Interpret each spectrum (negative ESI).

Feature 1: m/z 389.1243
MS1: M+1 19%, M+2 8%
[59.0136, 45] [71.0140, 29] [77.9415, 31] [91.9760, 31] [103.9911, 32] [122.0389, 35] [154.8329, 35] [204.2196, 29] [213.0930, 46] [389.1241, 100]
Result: Ion formula probably C20H21O8-. This scan alone may not settle the call. tR 6.3 min. Collision energy 53.
Peak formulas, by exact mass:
- 59.0136: C2H3O2-
- 71.0140: C3H3O2-
- 213.0930: C14H13O2-
- 389.1241: precursor

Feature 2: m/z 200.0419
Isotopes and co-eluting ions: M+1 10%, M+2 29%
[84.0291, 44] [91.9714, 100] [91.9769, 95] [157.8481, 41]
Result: Reads as inorganic or metal-containing ion. tR 6.6 min. Collision energy 53.

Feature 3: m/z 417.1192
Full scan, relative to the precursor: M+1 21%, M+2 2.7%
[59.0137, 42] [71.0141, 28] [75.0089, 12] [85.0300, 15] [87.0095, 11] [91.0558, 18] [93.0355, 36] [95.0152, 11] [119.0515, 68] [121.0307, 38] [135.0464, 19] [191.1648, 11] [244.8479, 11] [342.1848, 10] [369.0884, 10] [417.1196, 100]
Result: Ion formula probably C21H21O9-. tR 6.4 min. Collision energy 53.
Structure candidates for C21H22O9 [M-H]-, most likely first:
- Equol 7-O-glucuronide, O=C(O)C1OC(Oc2ccc3c(c2)OCC(c2ccc(O)cc2)C3)C(O)C(O)C1O (24%)
- other (76%)
Peak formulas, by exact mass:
- 59.0137: C2H3O2-
- 71.0141: C3H3O2-
- 75.0089: C2H3O3-
- 85.0300: C4H5O2-
- 87.0095: C3H3O3-
- 91.0558: C7H7-
- 93.0355: C6H5O-
- 95.0152: C5H3O2-
- 119.0515: C8H7O-
- 121.0307: C7H5O2-
- 135.0464: C8H7O2-
- 417.1196: precursor

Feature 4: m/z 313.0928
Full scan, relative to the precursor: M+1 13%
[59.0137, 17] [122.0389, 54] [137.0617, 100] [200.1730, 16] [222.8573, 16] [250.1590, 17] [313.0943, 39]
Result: Likely formula C14H18O8 ([M-H]-, ion C14H17O8-). This scan alone may not settle the call. tR 6.4 min. Collision energy 53.
Peak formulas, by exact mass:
- 59.0137: C2H3O2-
- 137.0617: C8H9O2-
- 313.0943: precursor

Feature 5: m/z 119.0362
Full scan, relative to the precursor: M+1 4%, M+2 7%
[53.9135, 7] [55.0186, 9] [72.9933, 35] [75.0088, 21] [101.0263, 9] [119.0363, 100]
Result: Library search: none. Formula: undetermined. Precursor loses H2O to 101.0263. tR 6.5 min. Collision energy 53.

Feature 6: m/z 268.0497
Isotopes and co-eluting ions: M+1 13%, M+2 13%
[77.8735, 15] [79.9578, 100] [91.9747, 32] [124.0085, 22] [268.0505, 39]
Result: Reads as inorganic or metal-containing ion. tR 6.3 min. Collision energy 53.

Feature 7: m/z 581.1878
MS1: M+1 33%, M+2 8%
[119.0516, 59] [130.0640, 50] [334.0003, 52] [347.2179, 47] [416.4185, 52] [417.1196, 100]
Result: Ion formula probably C27H33O14-. This scan alone may not settle the call. tR 6.6 min. Collision energy 53.
Peak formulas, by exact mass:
- 119.0516: C8H7O-
- 417.1196: C21H21O9-

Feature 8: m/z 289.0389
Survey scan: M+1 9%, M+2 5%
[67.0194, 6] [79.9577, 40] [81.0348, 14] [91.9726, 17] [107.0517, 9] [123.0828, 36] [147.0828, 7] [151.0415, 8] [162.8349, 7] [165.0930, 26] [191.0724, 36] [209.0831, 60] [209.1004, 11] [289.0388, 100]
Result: Likely formula C11H14O7S ([M-H]-, ion C11H13O7S-). tR 6.6 min. Collision energy 53.
Peak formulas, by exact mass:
- 67.0194: C4H3O-
- 81.0348: C5H5O-
- 123.0828: C8H11O-
- 147.0828: C10H11O-
- 151.0415: C8H7O3-
- 165.0930: C10H13O2-
- 191.0724: C11H11O3-
- 209.0831: C11H13O4-
- 289.0388: precursor

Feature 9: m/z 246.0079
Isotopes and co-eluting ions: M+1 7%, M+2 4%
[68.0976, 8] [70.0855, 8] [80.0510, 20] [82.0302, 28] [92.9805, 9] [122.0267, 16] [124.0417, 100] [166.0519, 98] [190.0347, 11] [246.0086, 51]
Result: Ion formula probably C8H8NO6S-. Likely class: Organic sulfuric acids and derivatives. tR 6.6 min. Collision energy 53.
Structure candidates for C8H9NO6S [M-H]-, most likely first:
- CC(=O)Nc1cc(O)cc(OS(=O)(=O)O)c1 (in silico) (20%)
- other (80%)
Peak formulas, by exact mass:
- 80.0510: C5H6N-
- 82.0302: C4H4NO-
- 124.0417: C6H6NO2-
- 166.0519: C8H8NO3-
- 246.0086: precursor

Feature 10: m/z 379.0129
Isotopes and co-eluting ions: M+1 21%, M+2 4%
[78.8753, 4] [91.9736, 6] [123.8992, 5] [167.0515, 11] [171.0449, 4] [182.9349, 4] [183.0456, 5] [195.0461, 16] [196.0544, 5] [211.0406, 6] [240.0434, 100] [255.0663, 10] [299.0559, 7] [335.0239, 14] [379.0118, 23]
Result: Likely formula C16H12O9S ([M-H]-, ion C16H11O9S-). tR 6.4 min. Collision energy 53.
Peak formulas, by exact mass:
- 167.0515: C12H7O-
- 171.0449: C11H7O2-
- 183.0456: C12H7O2-
- 195.0461: C13H7O2-
- 211.0406: C13H7O3-
- 240.0434: C14H8O4-•
- 255.0663: C15H11O4-
- 335.0239: C15H11O7S-
- 379.0118: precursor

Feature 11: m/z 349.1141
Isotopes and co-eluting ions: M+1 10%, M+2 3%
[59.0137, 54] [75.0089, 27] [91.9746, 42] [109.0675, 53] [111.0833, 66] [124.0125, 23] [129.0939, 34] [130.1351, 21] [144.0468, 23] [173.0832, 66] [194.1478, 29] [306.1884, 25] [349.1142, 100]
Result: Ion formula probably C14H21O10-. This scan alone may not settle the call. tR 6.2 min. Collision energy 53.

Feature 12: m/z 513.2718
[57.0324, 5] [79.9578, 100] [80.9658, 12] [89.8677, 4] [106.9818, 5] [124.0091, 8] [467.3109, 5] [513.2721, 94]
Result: Ion formula probably C26H42NO7S-. What was isolated is the M+1 isotope of that ion. tR 6.6 min. Collision energy 53.

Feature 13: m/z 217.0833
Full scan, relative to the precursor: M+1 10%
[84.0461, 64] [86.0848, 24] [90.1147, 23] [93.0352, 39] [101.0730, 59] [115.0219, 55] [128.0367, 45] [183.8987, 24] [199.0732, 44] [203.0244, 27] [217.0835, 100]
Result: [M-H]- of C8H14N2O5; best candidate, uncertain: N-lactoylglutamine, CC(O)C(=O)NC(CCC(N)=O)C(=O)O. Likely class: Carboxylic acids and derivatives. This scan alone may not settle the call. tR 6.3 min. Collision energy 53.
Structure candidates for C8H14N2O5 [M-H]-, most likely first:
- N-lactoylglutamine, CC(O)C(=O)NC(CCC(N)=O)C(=O)O (60%)
- other (40%)
Peak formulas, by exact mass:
- 84.0461: C4H6NO-
- 93.0352: C6H5O-
- 101.0730: C4H9N2O-
- 128.0367: C5H6NO3-
- 199.0732: C8H11N2O4-
- 217.0835: precursor

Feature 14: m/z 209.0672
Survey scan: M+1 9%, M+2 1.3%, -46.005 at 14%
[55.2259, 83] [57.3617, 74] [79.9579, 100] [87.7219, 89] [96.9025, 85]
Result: Ion formula probably C7H13O7-. Another ion of the same compound would help confirm this. Much of the strong signal is not assigned to this ion. tR 6.5 min. Collision energy 53.

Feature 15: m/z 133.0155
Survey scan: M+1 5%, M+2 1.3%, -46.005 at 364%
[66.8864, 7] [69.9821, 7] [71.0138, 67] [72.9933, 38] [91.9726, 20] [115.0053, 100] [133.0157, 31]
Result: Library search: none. Formula: undetermined. Precursor loses H2O to 115.0053. tR 6.3 min. Collision energy 53.

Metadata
Source: Rattus norvegicus
Acquired on: Thermo Q Exactive Orbitrap
Study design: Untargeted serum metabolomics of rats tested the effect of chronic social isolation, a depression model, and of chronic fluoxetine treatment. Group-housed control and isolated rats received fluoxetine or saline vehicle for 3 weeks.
Time: 3 weeks treatment
Treatment: vehicle (saline)
Health: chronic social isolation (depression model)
Material: serum
This injection: group: Chronic social isolation
Study: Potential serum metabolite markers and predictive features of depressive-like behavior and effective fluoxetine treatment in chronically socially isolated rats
